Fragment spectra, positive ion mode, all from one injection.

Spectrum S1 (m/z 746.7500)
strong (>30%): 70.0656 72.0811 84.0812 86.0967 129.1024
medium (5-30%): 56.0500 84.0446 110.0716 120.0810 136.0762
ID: By mass alone: 136.0762 C8H10NO+, 120.0810 C8H10N+, 110.0716 C5H8N3+, 86.0967 C5H12N+, 84.0812 C5H10N+, 84.0446 C4H6NO+, 72.0811 C4H10N+, 70.0656 C4H8N+, 56.0500 C3H6N+. Often a marker: 136.0762 (tyrosine immonium), 120.0810 (phenylalanine immonium), 110.0716 (histidine immonium); isomers are possible. Candidate ion formulas, none certain: C48H96N3O2+, score 0.19. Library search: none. RT = 4.5 min

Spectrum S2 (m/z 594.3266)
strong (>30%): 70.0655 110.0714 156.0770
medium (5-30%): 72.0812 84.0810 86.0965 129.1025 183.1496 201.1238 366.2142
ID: By mass alone: 156.0770 C6H10N3O2+, 110.0714 C5H8N3+, 86.0965 C5H12N+, 84.0810 C5H10N+, 72.0812 C4H10N+, 70.0655 C4H8N+. Often a marker: 110.0714 (histidine immonium), 86.0965 (leucine or isoleucine immonium), 70.0655 (proline immonium); isomers are possible. Formula: undetermined. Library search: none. RT = 0.7 min

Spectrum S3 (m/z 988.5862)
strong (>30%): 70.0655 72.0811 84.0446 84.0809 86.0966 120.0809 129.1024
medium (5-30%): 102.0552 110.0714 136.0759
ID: By mass alone: 136.0759 C8H10NO+, 120.0809 C8H10N+, 110.0714 C5H8N3+, 102.0552 C4H8NO2+, 86.0966 C5H12N+, 84.0809 C5H10N+, 84.0446 C4H6NO+, 72.0811 C4H10N+, 70.0655 C4H8N+. Often a marker: 136.0759 (tyrosine immonium), 120.0809 (phenylalanine immonium), 110.0714 (histidine immonium); isomers are possible. Formula: undetermined. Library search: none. RT = 4.9 min

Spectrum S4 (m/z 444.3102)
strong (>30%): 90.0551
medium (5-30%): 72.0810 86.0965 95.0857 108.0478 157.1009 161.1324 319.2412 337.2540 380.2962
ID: C27H42NO4+; most likely C27H45NO6 as [M+H-2H2O]+. No structure assigned. Class: Steroids and steroid derivatives. (p = 0.75). RT = 4.2 min.
Structure candidates for C27H45NO6 [M+H-2H2O]+, most likely first: Ala-aMCA, CC(NC(=O)CCC(C)C1CCC2C3C(O)C(O)C4CC(O)CCC4(C)C3CCC12C)C(=O)O (in silico) 0.22; other 0.78
Fragment ions: 380.2962 C26H38NO+ (CH2O2 + H2O lost); 337.2540 C24H33O+ (C3H9NO3 lost); 319.2412 C24H31+ (C3H11NO4 lost); 161.1324 C12H17+; 157.1009 C12H13+; 95.0857 C7H11+; 90.0551 C3H8NO2+; 86.0965 C5H12N+; 72.0810 C4H10N+

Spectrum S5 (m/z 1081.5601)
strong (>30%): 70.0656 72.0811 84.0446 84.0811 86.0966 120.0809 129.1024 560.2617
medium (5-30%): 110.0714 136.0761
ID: By mass alone: 136.0761 C8H10NO+, 120.0809 C8H10N+, 110.0714 C5H8N3+, 86.0966 C5H12N+, 84.0811 C5H10N+, 84.0446 C4H6NO+, 72.0811 C4H10N+, 70.0656 C4H8N+. Often a marker: 136.0761 (tyrosine immonium), 120.0809 (phenylalanine immonium), 110.0714 (histidine immonium); isomers are possible. Formula: undetermined. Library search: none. RT = 4.7 min

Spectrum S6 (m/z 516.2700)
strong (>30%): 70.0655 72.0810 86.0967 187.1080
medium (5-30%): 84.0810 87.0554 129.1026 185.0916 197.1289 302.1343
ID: By mass alone: 87.0554 C3H7N2O+, 86.0967 C5H12N+, 84.0810 C5H10N+, 72.0810 C4H10N+, 70.0655 C4H8N+. Often a marker: 86.0967 (leucine or isoleucine immonium), 70.0655 (proline immonium); isomers are possible. Candidate ion formulas, none certain: C27H38N3O7+, score 0.19. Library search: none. RT = 1.1 min

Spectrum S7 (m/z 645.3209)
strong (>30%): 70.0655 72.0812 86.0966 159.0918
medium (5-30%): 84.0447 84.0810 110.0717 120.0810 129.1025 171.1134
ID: By mass alone: 171.1134 C8H15N2O2+, 159.0918 C10H11N2+, 120.0810 C8H10N+, 110.0717 C5H8N3+, 86.0966 C5H12N+, 84.0810 C5H10N+, 84.0447 C4H6NO+, 72.0812 C4H10N+, 70.0655 C4H8N+. Often a marker: 159.0918 (tryptophan immonium), 120.0810 (phenylalanine immonium), 86.0966 (leucine or isoleucine immonium); isomers are possible. Formula: undetermined. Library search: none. RT = 3.3 min

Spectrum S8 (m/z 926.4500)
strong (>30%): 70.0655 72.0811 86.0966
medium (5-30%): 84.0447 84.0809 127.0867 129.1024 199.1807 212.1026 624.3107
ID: By mass alone: 127.0867 C6H11N2O+, 86.0966 C5H12N+, 84.0809 C5H10N+, 84.0447 C4H6NO+, 72.0811 C4H10N+, 70.0655 C4H8N+. Often a marker: 86.0966 (leucine or isoleucine immonium), 70.0655 (proline immonium); isomers are possible. Formula: undetermined. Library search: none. RT = 2.9 min

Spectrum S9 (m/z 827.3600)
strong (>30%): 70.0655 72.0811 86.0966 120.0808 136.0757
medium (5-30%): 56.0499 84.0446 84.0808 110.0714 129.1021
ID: By mass alone: 136.0757 C8H10NO+, 120.0808 C8H10N+, 110.0714 C5H8N3+, 86.0966 C5H12N+, 84.0808 C5H10N+, 84.0446 C4H6NO+, 72.0811 C4H10N+, 70.0655 C4H8N+, 56.0499 C3H6N+. Often a marker: 136.0757 (tyrosine immonium), 120.0808 (phenylalanine immonium), 110.0714 (histidine immonium); isomers are possible. Formula: undetermined. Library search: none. RT = 5.4 min

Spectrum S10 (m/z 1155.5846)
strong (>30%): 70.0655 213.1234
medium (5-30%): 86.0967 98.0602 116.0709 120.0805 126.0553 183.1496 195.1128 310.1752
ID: Tentative composition C52H84KN12O15+. This ion alone may not settle the call. (p = 0.55). RT = 3.7 min.
Fragment ions: 310.1752 C11H25KN7O+; 195.1128 C10H15N2O2+; 183.1496 C10H19N2O+; 126.0553 C6H8NO2+; 120.0805 C8H10N+; 116.0709 C5H10NO2+; 98.0602 C5H8NO+; 86.0967 C5H12N+; 70.0655 C4H8N+

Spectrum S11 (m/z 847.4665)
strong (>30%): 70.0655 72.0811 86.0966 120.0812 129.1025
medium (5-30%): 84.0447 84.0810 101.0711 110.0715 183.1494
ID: By mass alone: 120.0812 C8H10N+, 110.0715 C5H8N3+, 101.0711 C4H9N2O+, 86.0966 C5H12N+, 84.0810 C5H10N+, 84.0447 C4H6NO+, 72.0811 C4H10N+, 70.0655 C4H8N+. Often a marker: 120.0812 (phenylalanine immonium), 110.0715 (histidine immonium), 86.0966 (leucine or isoleucine immonium); isomers are possible. Formula: undetermined. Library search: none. RT = 3.2 min

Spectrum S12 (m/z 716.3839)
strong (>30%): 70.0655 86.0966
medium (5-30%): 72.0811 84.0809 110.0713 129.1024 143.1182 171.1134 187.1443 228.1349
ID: Tentative composition C31H54N7O12+. (p = 0.69). RT = 3.0 min.
Fragment ions: 228.1349 C10H18N3O3+; 187.1443 C9H19N2O2+; 171.1134 C8H15N2O2+; 143.1182 C7H15N2O+; 110.0713 C5H8N3+; 86.0966 C5H12N+; 84.0809 C5H10N+; 72.0811 C4H10N+; 70.0655 C4H8N+

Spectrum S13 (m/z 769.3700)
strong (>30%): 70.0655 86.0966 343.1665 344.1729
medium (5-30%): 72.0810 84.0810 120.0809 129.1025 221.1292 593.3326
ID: By mass alone: 120.0809 C8H10N+, 86.0966 C5H12N+, 84.0810 C5H10N+, 72.0810 C4H10N+, 70.0655 C4H8N+. Often a marker: 120.0809 (phenylalanine immonium), 86.0966 (leucine or isoleucine immonium), 84.0810 (lysine or pipecolate immonium); isomers are possible. Formula: undetermined. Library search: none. RT = 3.6 min

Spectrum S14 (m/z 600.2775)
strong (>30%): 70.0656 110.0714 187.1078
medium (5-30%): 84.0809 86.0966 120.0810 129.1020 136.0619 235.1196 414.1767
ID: C28H38N7O8+; most likely C28H37N7O8 as [M+H]+. No structure assigned. Class: Polypeptides. (p = 0.77). RT = 0.6 min.
Fragment ions: 414.1767 C20H24N5O5+ (C8H14N2O3 lost); 235.1196 C11H15N4O2+; 187.1078 C8H15N2O3+; 136.0619 C5H6N5+; 120.0810 C8H10N+; 110.0714 C5H8N3+; 86.0966 C5H12N+; 84.0809 C5H10N+; 70.0656 C4H8N+

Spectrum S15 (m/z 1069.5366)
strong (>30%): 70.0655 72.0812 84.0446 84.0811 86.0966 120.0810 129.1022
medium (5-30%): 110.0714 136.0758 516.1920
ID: By mass alone: 136.0758 C8H10NO+, 120.0810 C8H10N+, 110.0714 C5H8N3+, 86.0966 C5H12N+, 84.0811 C5H10N+, 84.0446 C4H6NO+, 72.0812 C4H10N+, 70.0655 C4H8N+. Often a marker: 120.0810 (phenylalanine immonium), 110.0714 (histidine immonium), 86.0966 (leucine or isoleucine immonium); isomers are possible. Formula: undetermined. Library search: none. RT = 4.6 min

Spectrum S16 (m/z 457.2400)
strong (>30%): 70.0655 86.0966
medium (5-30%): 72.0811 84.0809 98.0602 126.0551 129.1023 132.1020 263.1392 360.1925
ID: Tentative composition C19H33N6O7+. The call may need more than this one scan. (p = 0.63). RT = 2.6 min.
Fragment ions: 263.1392 C14H19N2O3+ (C5H14N4O4 lost); 132.1020 C6H14NO2+; 126.0551 C6H8NO2+; 98.0602 C5H8NO+; 86.0966 C5H12N+; 84.0809 C5H10N+; 72.0811 C4H10N+; 70.0655 C4H8N+

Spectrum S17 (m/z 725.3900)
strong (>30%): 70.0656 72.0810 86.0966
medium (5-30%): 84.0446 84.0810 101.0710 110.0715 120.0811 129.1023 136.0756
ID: By mass alone: 136.0756 C8H10NO+, 120.0811 C8H10N+, 110.0715 C5H8N3+, 101.0710 C4H9N2O+, 86.0966 C5H12N+, 84.0810 C5H10N+, 84.0446 C4H6NO+, 72.0810 C4H10N+, 70.0656 C4H8N+. Often a marker: 136.0756 (tyrosine immonium), 120.0811 (phenylalanine immonium), 110.0715 (histidine immonium); isomers are possible. Formula: undetermined. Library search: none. RT = 3.9 min

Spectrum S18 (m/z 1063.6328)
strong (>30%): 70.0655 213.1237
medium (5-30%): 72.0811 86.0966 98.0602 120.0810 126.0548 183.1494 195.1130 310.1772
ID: By mass alone: 126.0548 C6H8NO2+, 120.0810 C8H10N+, 98.0602 C5H8NO+, 86.0966 C5H12N+, 72.0811 C4H10N+, 70.0655 C4H8N+. Often a marker: 120.0810 (phenylalanine immonium), 86.0966 (leucine or isoleucine immonium), 70.0655 (proline immonium); isomers are possible. Formula: undetermined. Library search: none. RT = 3.0 min

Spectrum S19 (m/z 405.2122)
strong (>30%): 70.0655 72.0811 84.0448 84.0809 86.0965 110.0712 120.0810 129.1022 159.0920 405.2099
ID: By mass alone: 159.0920 C10H11N2+, 120.0810 C8H10N+, 110.0712 C5H8N3+, 86.0965 C5H12N+, 84.0809 C5H10N+, 84.0448 C4H6NO+, 72.0811 C4H10N+, 70.0655 C4H8N+. Often a marker: 159.0920 (tryptophan immonium), 120.0810 (phenylalanine immonium), 110.0712 (histidine immonium); isomers are possible. Formula: undetermined. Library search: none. RT = 1.9 min

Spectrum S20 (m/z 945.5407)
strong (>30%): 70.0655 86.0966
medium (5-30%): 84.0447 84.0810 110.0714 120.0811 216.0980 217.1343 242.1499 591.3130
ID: C45H73N10O12+; most likely C45H72N10O12 as [M+H]+. No structure assigned. (p = 0.84). RT = 3.8 min.
Fragment ions: 242.1499 C11H20N3O3+; 217.1343 C13H17N2O+; 216.0980 C8H14N3O4+; 120.0811 C8H10N+; 110.0714 C5H8N3+; 86.0966 C5H12N+; 84.0810 C5H10N+; 84.0447 C4H6NO+; 70.0655 C4H8N+

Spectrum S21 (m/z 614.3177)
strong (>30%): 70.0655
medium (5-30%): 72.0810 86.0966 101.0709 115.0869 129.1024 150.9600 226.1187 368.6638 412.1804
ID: By mass alone: 115.0869 C5H11N2O+, 101.0709 C4H9N2O+, 86.0966 C5H12N+, 72.0810 C4H10N+, 70.0655 C4H8N+. Often a marker: 70.0655 (proline immonium); isomers are possible. Formula: undetermined. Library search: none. RT = 0.9 min

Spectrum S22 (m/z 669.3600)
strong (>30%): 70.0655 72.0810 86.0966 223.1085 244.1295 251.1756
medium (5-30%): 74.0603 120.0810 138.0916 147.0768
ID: By mass alone: 147.0768 C5H11N2O3+, 138.0916 C8H12NO+, 120.0810 C8H10N+, 86.0966 C5H12N+, 74.0603 C3H8NO+, 72.0810 C4H10N+, 70.0655 C4H8N+. Often a marker: 120.0810 (phenylalanine immonium), 86.0966 (leucine or isoleucine immonium), 70.0655 (proline immonium); isomers are possible. Formula: undetermined. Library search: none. RT = 3.7 min

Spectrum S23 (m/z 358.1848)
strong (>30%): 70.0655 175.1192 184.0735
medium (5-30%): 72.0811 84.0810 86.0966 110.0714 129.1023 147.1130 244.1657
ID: By mass alone: 147.1130 C6H15N2O2+, 110.0714 C5H8N3+, 86.0966 C5H12N+, 84.0810 C5H10N+, 72.0811 C4H10N+, 70.0655 C4H8N+. Often a marker: 110.0714 (histidine immonium), 84.0810 (lysine or pipecolate immonium), 70.0655 (proline immonium); isomers are possible. Formula: undetermined. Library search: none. RT = 0.3 min

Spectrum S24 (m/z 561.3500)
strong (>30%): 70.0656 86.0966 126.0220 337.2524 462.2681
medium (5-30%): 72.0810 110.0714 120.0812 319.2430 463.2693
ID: By mass alone: 120.0812 C8H10N+, 110.0714 C5H8N3+, 86.0966 C5H12N+, 72.0810 C4H10N+, 70.0656 C4H8N+. Often a marker: 86.0966 (leucine or isoleucine immonium), 70.0656 (proline immonium); isomers are possible. Formula: undetermined. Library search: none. RT = 4.2 min

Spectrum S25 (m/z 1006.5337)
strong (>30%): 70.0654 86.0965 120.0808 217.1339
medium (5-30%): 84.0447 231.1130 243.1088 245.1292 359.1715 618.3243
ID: By mass alone: 120.0808 C8H10N+, 86.0965 C5H12N+, 84.0447 C4H6NO+, 70.0654 C4H8N+. Often a marker: 120.0808 (phenylalanine immonium), 86.0965 (leucine or isoleucine immonium), 70.0654 (proline immonium); isomers are possible. Formula: undetermined. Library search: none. RT = 3.8 min

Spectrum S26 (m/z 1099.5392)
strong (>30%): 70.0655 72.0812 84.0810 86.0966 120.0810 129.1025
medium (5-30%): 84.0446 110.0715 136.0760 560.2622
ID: By mass alone: 136.0760 C8H10NO+, 120.0810 C8H10N+, 110.0715 C5H8N3+, 86.0966 C5H12N+, 84.0810 C5H10N+, 84.0446 C4H6NO+, 72.0812 C4H10N+, 70.0655 C4H8N+. Often a marker: 120.0810 (phenylalanine immonium), 110.0715 (histidine immonium), 86.0966 (leucine or isoleucine immonium); isomers are possible. Formula: undetermined. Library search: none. RT = 4.6 min

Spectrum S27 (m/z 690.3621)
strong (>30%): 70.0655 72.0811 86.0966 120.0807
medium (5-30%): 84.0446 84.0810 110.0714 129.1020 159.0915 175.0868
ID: By mass alone: 159.0915 C10H11N2+, 120.0807 C8H10N+, 110.0714 C5H8N3+, 86.0966 C5H12N+, 84.0810 C5H10N+, 84.0446 C4H6NO+, 72.0811 C4H10N+, 70.0655 C4H8N+. Often a marker: 159.0915 (tryptophan immonium), 120.0807 (phenylalanine immonium), 86.0966 (leucine or isoleucine immonium); isomers are possible. Formula: undetermined. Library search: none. RT = 3.7 min

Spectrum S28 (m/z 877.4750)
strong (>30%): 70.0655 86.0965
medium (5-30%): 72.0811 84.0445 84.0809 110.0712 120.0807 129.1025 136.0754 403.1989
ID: By mass alone: 120.0807 C8H10N+, 110.0712 C5H8N3+, 86.0965 C5H12N+, 84.0809 C5H10N+, 84.0445 C4H6NO+, 72.0811 C4H10N+, 70.0655 C4H8N+. Often a marker: 120.0807 (phenylalanine immonium), 110.0712 (histidine immonium), 86.0965 (leucine or isoleucine immonium); isomers are possible. Formula: undetermined. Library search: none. RT = 3.6 min

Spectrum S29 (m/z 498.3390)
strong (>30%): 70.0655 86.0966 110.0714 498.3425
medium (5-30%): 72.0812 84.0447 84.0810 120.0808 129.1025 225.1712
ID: C23H44N7O5+; most likely C23H43N7O5 as [M+H]+. No structure assigned. (p = 0.89). RT = 2.4 min.
Structure candidates for C23H43N7O5 [M+H]+, most likely first: CCC(C)C(NC(=O)C(N)CCCNC(=N)N)C(=O)NC(C(=O)N1CCCC1C(=O)O)C(C)CC (in silico) 0.04; CCC(C)C(NC(=O)C(N)CCCNC(=N)N)C(=O)NC(CC(C)C)C(=O)N1CCCC1C(=O)O (in silico) 0.03; CCC(C)C(NC(=O)C(CC(C)C)NC(=O)C(N)CCCNC(=N)N)C(=O)N1CCCC1C(=O)O (in silico) 0.03; other 0.90
Fragment ions: 498.3425 C23H44N7O5+ precursor; 225.1712 C11H21N4O+; 120.0808 C8H10N+; 110.0714 C5H8N3+; 86.0966 C5H12N+; 84.0810 C5H10N+; 84.0447 C4H6NO+; 72.0812 C4H10N+; 70.0655 C4H8N+

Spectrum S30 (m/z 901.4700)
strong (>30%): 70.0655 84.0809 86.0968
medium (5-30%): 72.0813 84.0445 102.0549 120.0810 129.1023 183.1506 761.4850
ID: By mass alone: 120.0810 C8H10N+, 102.0549 C4H8NO2+, 86.0968 C5H12N+, 84.0809 C5H10N+, 84.0445 C4H6NO+, 72.0813 C4H10N+, 70.0655 C4H8N+. Often a marker: 120.0810 (phenylalanine immonium), 86.0968 (leucine or isoleucine immonium), 84.0809 (lysine or pipecolate immonium); isomers are possible. Formula: undetermined. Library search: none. RT = 3.4 min

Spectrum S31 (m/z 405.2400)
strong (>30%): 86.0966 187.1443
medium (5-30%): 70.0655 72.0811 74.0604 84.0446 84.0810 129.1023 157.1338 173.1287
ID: By mass alone: 173.1287 C8H17N2O2+, 157.1338 C8H17N2O+, 86.0966 C5H12N+, 84.0810 C5H10N+, 84.0446 C4H6NO+, 74.0604 C3H8NO+, 72.0811 C4H10N+, 70.0655 C4H8N+. Often a marker: 86.0966 (leucine or isoleucine immonium), 84.0810 (lysine or pipecolate immonium), 84.0446 (glutamate or glutamine fragment); isomers are possible. Candidate ion formulas, none certain: C22H33N2O5+, score 0.08. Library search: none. RT = 0.5 min

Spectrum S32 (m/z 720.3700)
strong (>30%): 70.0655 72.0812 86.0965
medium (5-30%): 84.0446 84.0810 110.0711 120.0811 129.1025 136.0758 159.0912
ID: By mass alone: 159.0912 C10H11N2+, 136.0758 C8H10NO+, 120.0811 C8H10N+, 110.0711 C5H8N3+, 86.0965 C5H12N+, 84.0810 C5H10N+, 84.0446 C4H6NO+, 72.0812 C4H10N+, 70.0655 C4H8N+. Often a marker: 120.0811 (phenylalanine immonium), 110.0711 (histidine immonium), 86.0965 (leucine or isoleucine immonium); isomers are possible. Candidate ion formulas, none certain: C36H54N3O12+, score 0.19. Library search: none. RT = 3.5 min

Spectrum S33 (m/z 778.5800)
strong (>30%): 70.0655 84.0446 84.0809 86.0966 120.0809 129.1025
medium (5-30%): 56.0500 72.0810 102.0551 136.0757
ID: By mass alone: 136.0757 C8H10NO+, 120.0809 C8H10N+, 102.0551 C4H8NO2+, 86.0966 C5H12N+, 84.0809 C5H10N+, 84.0446 C4H6NO+, 72.0810 C4H10N+, 70.0655 C4H8N+, 56.0500 C3H6N+. Often a marker: 136.0757 (tyrosine immonium), 120.0809 (phenylalanine immonium), 86.0966 (leucine or isoleucine immonium); isomers are possible. Formula: undetermined. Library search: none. RT = 4.3 min

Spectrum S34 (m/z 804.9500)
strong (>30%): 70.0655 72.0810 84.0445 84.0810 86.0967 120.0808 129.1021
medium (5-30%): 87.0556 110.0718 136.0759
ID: By mass alone: 136.0759 C8H10NO+, 120.0808 C8H10N+, 110.0718 C5H8N3+, 87.0556 C3H7N2O+, 86.0967 C5H12N+, 84.0810 C5H10N+, 84.0445 C4H6NO+, 72.0810 C4H10N+, 70.0655 C4H8N+. Often a marker: 120.0808 (phenylalanine immonium), 110.0718 (histidine immonium), 86.0967 (leucine or isoleucine immonium); isomers are possible. Formula: undetermined. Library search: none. RT = 4.4 min

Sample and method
Sample origin: Mus musculus
MS platform: Q Exactive
Extract: methanol-water (1:1)
Method: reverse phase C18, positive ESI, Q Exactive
Material: jejunum
Dataset: ABX 3D Mouse Plates 1-16
